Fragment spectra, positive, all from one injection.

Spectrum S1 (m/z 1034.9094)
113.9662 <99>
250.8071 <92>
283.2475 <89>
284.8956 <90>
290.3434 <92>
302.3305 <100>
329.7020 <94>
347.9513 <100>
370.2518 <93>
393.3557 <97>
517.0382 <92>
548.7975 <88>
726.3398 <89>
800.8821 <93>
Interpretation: Tentative composition C67H120NO6+. A better scan would help confirm this. Some main peaks are unassigned, so the spectrum may be mixed. Retention 21.1 min. Energy setting: 30.

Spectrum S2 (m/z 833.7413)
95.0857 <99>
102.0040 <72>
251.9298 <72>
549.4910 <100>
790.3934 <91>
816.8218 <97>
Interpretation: Tentative composition C52H98NO6+. The selected precursor is its M+1 isotope peak. Retention 21.2 min. Energy setting: 30.

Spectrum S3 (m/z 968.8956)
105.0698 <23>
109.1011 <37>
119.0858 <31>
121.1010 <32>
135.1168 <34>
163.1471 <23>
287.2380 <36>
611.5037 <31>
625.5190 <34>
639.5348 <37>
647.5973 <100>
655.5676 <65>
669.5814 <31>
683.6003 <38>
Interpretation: Fragments with one fitting formula: 135.1168 C10H15+, 121.1010 C9H13+, 109.1011 C8H13+. No confident formula. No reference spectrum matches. Retention 21.4 min. Energy setting: 30.

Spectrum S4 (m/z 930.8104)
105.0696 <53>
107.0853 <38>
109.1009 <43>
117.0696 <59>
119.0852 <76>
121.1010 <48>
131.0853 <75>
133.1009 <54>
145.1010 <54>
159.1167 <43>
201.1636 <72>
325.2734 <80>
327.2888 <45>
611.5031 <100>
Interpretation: Fragments with one fitting formula: 131.0853 C10H11+, 119.0852 C9H11+, 117.0696 C9H9+. No confident formula. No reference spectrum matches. The spectrum may be mixed. Retention 20.3 min. Energy setting: 30.

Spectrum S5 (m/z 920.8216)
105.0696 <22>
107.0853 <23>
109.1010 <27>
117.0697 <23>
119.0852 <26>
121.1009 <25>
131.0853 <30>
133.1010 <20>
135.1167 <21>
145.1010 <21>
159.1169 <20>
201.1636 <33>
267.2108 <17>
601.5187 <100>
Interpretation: Fragments with one fitting formula: 131.0853 C10H11+, 119.0852 C9H11+, 109.1010 C8H13+. No confident formula. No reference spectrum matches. The spectrum may be mixed. Retention 20.5 min. Energy setting: 30.

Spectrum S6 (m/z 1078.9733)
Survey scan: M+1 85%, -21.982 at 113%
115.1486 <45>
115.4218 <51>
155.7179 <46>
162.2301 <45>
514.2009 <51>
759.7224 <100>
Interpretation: Assigned ions: 759.7224 C50H95O4+, 115.1486 C8H19+. Tentative composition C70H128NO6+. Retention 21.8 min. Energy setting: 30.

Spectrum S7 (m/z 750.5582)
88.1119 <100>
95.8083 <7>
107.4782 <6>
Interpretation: Tentative composition C36H80NO14+. This ion alone may not settle the call. Retention 20.9 min. Energy setting: 30.

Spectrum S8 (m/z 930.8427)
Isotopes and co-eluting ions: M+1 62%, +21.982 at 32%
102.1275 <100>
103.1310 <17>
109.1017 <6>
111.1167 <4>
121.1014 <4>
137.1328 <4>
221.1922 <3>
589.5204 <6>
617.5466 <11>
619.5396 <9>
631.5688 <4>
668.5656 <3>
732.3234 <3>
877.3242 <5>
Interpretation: Tentative composition C59H110NO6+. The selected precursor is its M+2 isotope peak. Retention 20.7 min. Energy setting: 30.

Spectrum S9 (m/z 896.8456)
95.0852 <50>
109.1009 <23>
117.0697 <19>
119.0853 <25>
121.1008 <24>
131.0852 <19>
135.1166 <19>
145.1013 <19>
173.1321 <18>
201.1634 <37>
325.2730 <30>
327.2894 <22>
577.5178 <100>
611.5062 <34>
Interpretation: Fragments with one fitting formula: 121.1008 C9H13+, 119.0853 C9H11+, 95.0852 C7H11+. No confident formula. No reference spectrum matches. Retention 20.8 min. Energy setting: 30.

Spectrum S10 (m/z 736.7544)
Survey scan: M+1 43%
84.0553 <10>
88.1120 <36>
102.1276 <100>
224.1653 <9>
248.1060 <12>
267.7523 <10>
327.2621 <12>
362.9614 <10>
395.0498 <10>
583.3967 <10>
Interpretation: Fragments with one fitting formula: 102.1276 C6H16N+, 88.1120 C5H14N+. Ranked ion formulas (unconfirmed): C48H98NO3+ 0.83. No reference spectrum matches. Retention 20.2 min. Energy setting: 30.

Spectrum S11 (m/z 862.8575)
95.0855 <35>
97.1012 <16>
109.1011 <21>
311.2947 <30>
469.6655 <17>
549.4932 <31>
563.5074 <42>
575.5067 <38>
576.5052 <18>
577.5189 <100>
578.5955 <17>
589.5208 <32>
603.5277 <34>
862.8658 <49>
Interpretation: Fragments with one fitting formula: 109.1011 C8H13+, 97.1012 C7H13+, 95.0855 C7H11+. No confident formula. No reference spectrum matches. The spectrum may be mixed. Retention 22.0 min. Energy setting: 30.

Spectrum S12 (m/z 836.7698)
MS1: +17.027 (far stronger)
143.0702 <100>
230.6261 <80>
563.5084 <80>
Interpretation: Ion formula C52H102NO6+; adduct and structure open. A better scan would help confirm this. Retention 21.3 min. Energy setting: 30.

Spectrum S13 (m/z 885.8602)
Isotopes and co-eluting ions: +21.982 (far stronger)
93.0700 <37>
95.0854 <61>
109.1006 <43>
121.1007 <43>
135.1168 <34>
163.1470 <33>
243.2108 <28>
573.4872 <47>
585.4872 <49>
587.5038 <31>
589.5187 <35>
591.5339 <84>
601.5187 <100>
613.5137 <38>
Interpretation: Fragments with one fitting formula: 121.1007 C9H13+, 109.1006 C8H13+, 95.0854 C7H11+. No confident formula. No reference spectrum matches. Retention 21.0 min. Energy setting: 30.

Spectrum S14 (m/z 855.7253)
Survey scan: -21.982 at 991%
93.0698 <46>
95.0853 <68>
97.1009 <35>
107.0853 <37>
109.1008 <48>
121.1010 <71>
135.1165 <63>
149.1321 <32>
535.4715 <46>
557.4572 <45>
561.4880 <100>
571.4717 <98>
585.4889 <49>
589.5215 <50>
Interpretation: Tentative composition C54H96NO6+. The selected precursor is its M+1 isotope peak. Retention 20.5 min. Energy setting: 30.

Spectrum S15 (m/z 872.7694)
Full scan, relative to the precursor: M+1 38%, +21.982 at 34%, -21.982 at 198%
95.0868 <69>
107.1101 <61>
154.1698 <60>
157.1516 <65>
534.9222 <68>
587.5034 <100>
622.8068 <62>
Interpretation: Tentative composition C55H102NO6+. Some main peaks are unassigned, so the spectrum may be mixed. Retention 22.0 min. Energy setting: 30.

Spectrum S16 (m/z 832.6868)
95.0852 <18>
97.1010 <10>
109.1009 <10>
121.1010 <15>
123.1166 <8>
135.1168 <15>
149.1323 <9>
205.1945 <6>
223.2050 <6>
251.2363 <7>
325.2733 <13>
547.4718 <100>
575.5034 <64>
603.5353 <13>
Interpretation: Fragments with one fitting formula: 135.1168 C10H15+, 121.1010 C9H13+, 95.0852 C7H11+. No confident formula. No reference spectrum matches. Retention 20.8 min. Energy setting: 30.

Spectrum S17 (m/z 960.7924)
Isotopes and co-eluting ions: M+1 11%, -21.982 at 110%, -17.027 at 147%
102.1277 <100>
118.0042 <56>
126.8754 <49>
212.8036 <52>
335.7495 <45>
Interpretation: Tentative composition C62H104NO6+. The selected precursor is its M+2 isotope peak. Retention 20.2 min. Energy setting: 30.

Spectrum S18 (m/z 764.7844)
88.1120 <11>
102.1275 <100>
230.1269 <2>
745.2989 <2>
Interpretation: Tentative composition C50H102NO3+. The spectrum may be mixed. Retention 20.6 min. Energy setting: 30.

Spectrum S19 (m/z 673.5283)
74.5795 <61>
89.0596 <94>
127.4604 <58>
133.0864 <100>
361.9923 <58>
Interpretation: Ion C34H74NO11+, likely [M+NH4]+ of C34H70O11; structure open. The selected precursor is its M+1 isotope peak. Retention 20.9 min. Energy setting: 30.

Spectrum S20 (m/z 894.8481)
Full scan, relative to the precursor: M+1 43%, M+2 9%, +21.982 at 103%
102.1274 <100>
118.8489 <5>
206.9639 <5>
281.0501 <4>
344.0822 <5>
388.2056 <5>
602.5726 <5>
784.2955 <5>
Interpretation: Tentative composition C56H112NO6+. Retention 21.0 min. Energy setting: 30.

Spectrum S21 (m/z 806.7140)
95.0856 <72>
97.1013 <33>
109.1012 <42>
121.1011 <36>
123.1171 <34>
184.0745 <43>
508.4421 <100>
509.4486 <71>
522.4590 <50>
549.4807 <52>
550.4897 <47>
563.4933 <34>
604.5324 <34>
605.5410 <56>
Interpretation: Fragments with one fitting formula: 121.1011 C9H13+, 109.1012 C8H13+, 95.0856 C7H11+. No confident formula. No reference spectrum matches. Retention 20.4 min. Energy setting: 30.

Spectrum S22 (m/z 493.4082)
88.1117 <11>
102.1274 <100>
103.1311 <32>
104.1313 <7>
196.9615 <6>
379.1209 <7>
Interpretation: Tentative composition C30H54NO4+. The selected precursor is its M+1 isotope peak. Retention 20.7 min. Energy setting: 30.

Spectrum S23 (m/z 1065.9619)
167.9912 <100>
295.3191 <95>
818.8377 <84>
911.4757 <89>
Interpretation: Tentative composition C69H126NO6+. The selected precursor is its M+1 isotope peak. Retention 21.4 min. Energy setting: 30.

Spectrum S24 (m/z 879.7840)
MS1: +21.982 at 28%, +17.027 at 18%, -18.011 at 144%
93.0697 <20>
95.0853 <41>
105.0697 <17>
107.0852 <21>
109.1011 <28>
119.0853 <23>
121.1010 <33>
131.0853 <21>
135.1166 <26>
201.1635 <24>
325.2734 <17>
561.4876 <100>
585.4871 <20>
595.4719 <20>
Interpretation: Tentative composition C54H104NO7+. The selected precursor is its M+1 isotope peak. Retention 20.3 min. Energy setting: 30.

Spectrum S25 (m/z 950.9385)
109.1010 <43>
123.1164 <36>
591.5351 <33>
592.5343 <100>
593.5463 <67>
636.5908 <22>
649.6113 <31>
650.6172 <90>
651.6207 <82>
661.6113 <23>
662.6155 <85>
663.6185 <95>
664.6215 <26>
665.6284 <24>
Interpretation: Fragments with one fitting formula: 123.1164 C9H15+, 109.1010 C8H13+. No confident formula. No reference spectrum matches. The spectrum may be mixed. Retention 21.7 min. Energy setting: 30.

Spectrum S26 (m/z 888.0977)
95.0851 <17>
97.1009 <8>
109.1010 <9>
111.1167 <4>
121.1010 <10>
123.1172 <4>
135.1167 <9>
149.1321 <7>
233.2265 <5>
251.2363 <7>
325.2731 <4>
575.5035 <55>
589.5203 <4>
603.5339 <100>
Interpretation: Fragments with one fitting formula: 121.1010 C9H13+, 109.1010 C8H13+, 95.0851 C7H11+. No confident formula. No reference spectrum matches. Retention 21.2 min. Energy setting: 30.

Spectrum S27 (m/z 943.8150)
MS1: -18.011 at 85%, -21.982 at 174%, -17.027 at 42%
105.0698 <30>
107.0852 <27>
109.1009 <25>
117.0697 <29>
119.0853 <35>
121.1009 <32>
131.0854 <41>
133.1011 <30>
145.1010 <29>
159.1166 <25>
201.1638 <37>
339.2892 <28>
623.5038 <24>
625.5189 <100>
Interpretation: Fragments with one fitting formula: 131.0854 C10H11+, 121.1009 C9H13+, 119.0853 C9H11+. No confident formula. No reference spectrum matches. Retention 20.3 min. Energy setting: 30.

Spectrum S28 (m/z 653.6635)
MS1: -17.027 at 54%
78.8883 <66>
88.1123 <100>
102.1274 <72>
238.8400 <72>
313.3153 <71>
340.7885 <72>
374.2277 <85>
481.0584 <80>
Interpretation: Tentative composition C42H86NO3+. The selected precursor is its M+1 isotope peak. Retention 20.2 min. Energy setting: 30.

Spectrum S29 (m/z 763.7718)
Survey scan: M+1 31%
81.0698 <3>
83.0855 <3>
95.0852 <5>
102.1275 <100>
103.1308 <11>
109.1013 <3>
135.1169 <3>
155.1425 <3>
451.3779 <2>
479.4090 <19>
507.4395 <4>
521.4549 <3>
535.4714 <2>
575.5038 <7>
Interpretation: Fragments with one fitting formula: 102.1275 C6H16N+, 95.0852 C7H11+. No confident formula. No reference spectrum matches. Retention 20.1 min. Energy setting: 30.

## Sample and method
Organism: Caenorhabditis elegans
Instrument: Thermo Orbitrap ID-X Tribrid
Genotype: wild type
Medium: NGM plates with OP50, 51 mM NaCl
Method: positive mode lipidomics, C18
Time: day 1 adult
Material: whole worms (day 1 adults)
Sample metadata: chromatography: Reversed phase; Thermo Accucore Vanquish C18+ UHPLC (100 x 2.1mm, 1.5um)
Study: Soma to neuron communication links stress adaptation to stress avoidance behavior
